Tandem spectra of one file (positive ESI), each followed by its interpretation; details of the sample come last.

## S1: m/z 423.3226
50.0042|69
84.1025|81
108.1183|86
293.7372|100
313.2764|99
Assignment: The ion is C27H44NaO2+. This ion alone may not settle the call. Much of the strong signal is not assigned to this ion. tR 130 s. Collision energy 30.

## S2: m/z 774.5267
86.0973|7 <C5H12N+>
125.0003|3
184.0735|100 <C5H15NO4P+>
Assignment: Best ion formula, uncertain: C41H77NO10P+. This scan alone may not settle the call. The spectrum may be mixed. tR 134 s. Collision energy 30.

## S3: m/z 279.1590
57.0709|9 <C4H9+>
71.0866|7 <C5H11+>
149.0236|100 <C8H5O3+>
167.0342|5 <C8H7O4+>
Assignment: [M+H]+ of C16H22O4; a weak lead is MEHP, CCCCC(CC)COC(=O)c1ccccc1C(=O)O or something close to it. Likely class: Benzene and substituted derivatives. tR 135 s. Collision energy 30.
Chance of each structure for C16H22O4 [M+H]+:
  MEHP, CCCCC(CC)COC(=O)c1ccccc1C(=O)O 0.50
  Octyl hydrogen phthalate, CCCCCCCCOC(=O)c1ccccc1C(=O)O 0.04
  not listed 0.46

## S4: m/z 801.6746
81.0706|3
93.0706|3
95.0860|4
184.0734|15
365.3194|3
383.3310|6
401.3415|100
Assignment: Best ion formula, uncertain: C54H89O4+. This ion alone may not settle the call. tR 130 s. Collision energy 30.

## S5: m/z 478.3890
88.1129|100 <C5H14N+>
Assignment: Best ion formula, uncertain: C29H52NO4+. tR 135 s. Collision energy 30.

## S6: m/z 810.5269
57.0711|26 <C4H9+>
67.0552|16 <C5H7+>
69.0708|11 <C5H9+>
71.0864|29 <C5H11+>
79.0551|15 <C6H7+>
81.0707|24 <C6H9+>
83.0863|12 <C6H11+>
85.1018|20 <C6H13+>
88.0400|10 <C3H6NO2+>
91.0550|14 <C7H7+>
93.0705|19 <C7H9+>
95.0862|30 <C7H11+>
105.0703|9 <C8H9+>
107.0857|11 <C8H11+>
109.1018|13 <C8H13+>
117.0703|21 <C9H9+>
119.0861|14 <C9H11+>
121.1014|8 <C9H13+>
131.0858|24 <C10H11+>
145.1015|14 <C11H13+>
157.1011|9 <C12H13+>
159.1175|11 <C12H15+>
175.1479|7
183.1170|7 <C14H15+>
184.0738|11
187.1482|8 <C14H19+>
201.1645|27 <C15H21+>
243.2106|13
267.2102|18
285.2209|12 <C18H30NaO+>
341.2448|7
341.3051|100
395.3167|8
625.5170|36
627.4600|39
751.4538|7 <C39H69NaO10P+ (loss of C3H9N)>
Assignment: The ion is C42H78NNaO10P+. Likely class: Glycerophospholipids. This ion alone may not settle the call. tR 134 s. Collision energy 30.

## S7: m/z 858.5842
86.0972|9 <C5H12N+>
125.0002|4
184.0735|100 <C5H15NO4P+>
Assignment: Best ion formula, uncertain: C46H85NO11P+. This scan alone may not settle the call. tR 130 s. Collision energy 30.

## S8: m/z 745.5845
86.0972|8 <C5H12N+>
104.1077|3
110.8904|3
184.0735|100 <C5H15NO4P+>
184.9824|2
280.9344|3
323.2509|3
354.7063|3
570.7360|4
723.6248|3
Assignment: C41H82N2O7P+; most likely C41H81N2O7P as [M+H]+. No structure assigned. tR 131 s. Collision energy 30.

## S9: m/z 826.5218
67.0553|17 <C5H7+>
69.0708|11 <C5H9+>
71.0865|99 <C5H11+>
79.0550|18 <C6H7+>
81.0707|24 <C6H9+>
85.1019|13 <C6H13+>
86.0971|21 <C5H12N+>
88.0397|9 <C3H6NO2+>
91.0548|32 <C7H7+>
93.0704|17 <C7H9+>
95.0861|26 <C7H11+>
97.1022|14 <C7H13+>
99.0812|95 <C6H11O+>
109.1020|14 <C8H13+>
117.0704|27 <C9H9+>
119.0859|28 <C9H11+>
135.1164|11
143.0855|13 <C11H11+>
151.1118|51 <C10H15O+>
157.1015|15 <C12H13+>
169.1012|19 <C13H13+>
184.0735|100 <C5H15NO4P+>
185.1326|24 <C14H17+>
187.1116|14
203.1431|10
217.1585|26
235.1689|11
283.2051|14 <C13H32O4P+>
298.9763|8
301.2154|12
341.3063|58 <C21H41O3+>
362.0536|8
383.1708|8 <C19H27O8+>
532.8915|10
641.5142|75
643.4900|15 <C40H68O4P+>
Assignment: Probably PS 38:5;O, C44H76NO11P, as [M+H]+. tR 133 s. Collision energy 30.

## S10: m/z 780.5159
184.0733|100 <C9H12O4+•>
269.9125|23
269.9457|23
364.2113|29
597.4471|32 <C38H62O3P+>
701.7247|38
Assignment: Best ion formula, uncertain: C43H75NO9P+. tR 133 s. Collision energy 30.

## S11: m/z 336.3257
55.0552|22 <C4H7+>
57.0709|17 <C4H9+>
67.0550|23 <C5H7+>
69.0708|58 <C5H9+>
71.0864|13 <C5H11+>
81.0708|74 <C6H9+>
83.0864|56 <C6H11+>
93.0704|9 <C7H9+>
95.0863|87 <C7H11+>
97.0653|11 <C6H9O+>
97.1019|53 <C7H13+>
100.0762|11 <C5H10NO+>
107.0859|15 <C8H11+>
109.1018|58 <C8H13+>
111.0811|10 <C7H11O+>
111.1172|25 <C8H15+>
114.0917|17 <C6H12NO+>
119.0859|10 <C9H11+>
121.1021|24 <C9H13+>
123.1172|41 <C9H15+>
125.0964|11 <C8H13O+>
125.1326|10 <C9H17+>
128.1073|16 <C7H14NO+>
133.1008|13
135.1174|28 <C10H15+>
137.1327|18 <C10H17+>
139.1117|10 <C9H15O+>
142.1228|10 <C8H16NO+>
147.1168|18 <C11H15+>
149.1329|17 <C11H17+>
151.1487|10 <C11H19+>
161.1328|9 <C12H17+>
175.1484|16 <C13H19+>
301.2891|34
319.2997|100
336.3256|30 <C22H42NO+ (precursor)>
Assignment: The ion is C22H42NO+. tR 132 s. Collision energy 30.

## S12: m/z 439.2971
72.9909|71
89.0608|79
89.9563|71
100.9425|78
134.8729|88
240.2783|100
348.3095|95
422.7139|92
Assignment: The ion is C27H44KO2+. This ion alone may not settle the call. Much of the strong signal is not assigned to this ion. tR 131 s. Collision energy 30.

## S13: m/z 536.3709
57.0345|9 <C3H5O+>
71.0500|28 <C4H7O+>
89.0604|15
145.0863|100 <C7H13O3+>
219.0984|8
294.3155|17
296.9852|9
299.0623|11
321.7213|10
392.2943|17 <C20H43NO4P+>
418.4824|10
Assignment: Probably PE O-22:1, C27H54NO7P, as [M+H]+. tR 132 s. Collision energy 30.

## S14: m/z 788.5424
86.0973|7 <C5H12N+>
125.0000|3
184.0735|100 <C5H15NO4P+>
Assignment: Probably PS 36:2, C42H78NO10P, as [M+H]+. tR 132 s. Collision energy 30.

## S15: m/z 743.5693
60.0819|2
86.0973|8 <C5H12N+>
124.9997|3
184.0736|100 <C5H15NO4P+>
366.9160|2
486.2792|2
690.7406|2
Assignment: Tentatively the lipid SM 36:3;O3 (C41H79N2O7P, [M+H]+). This scan alone may not settle the call. tR 131 s. Collision energy 30.

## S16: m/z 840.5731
86.0972|15 <C5H12N+>
125.0001|5
146.9818|2
184.0735|100
657.5074|21
779.2820|2
781.4915|7
Assignment: Best ion formula, uncertain: C44H84NNaO10P+. This ion alone may not settle the call. tR 134 s. Collision energy 30.

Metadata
Species: Homo sapiens
Acquired on: Thermo Q Exactive Orbitrap
Extract: methanol
Material: whole blood
Clinical group: healthy control
Method: reversed-phase C18, positive mode
Sample metadata: sample source: Whole blood; chromatography: Reversed phase; Phenomenex Kinetex C18 (30 x 2.1mm,1.7um)
Study: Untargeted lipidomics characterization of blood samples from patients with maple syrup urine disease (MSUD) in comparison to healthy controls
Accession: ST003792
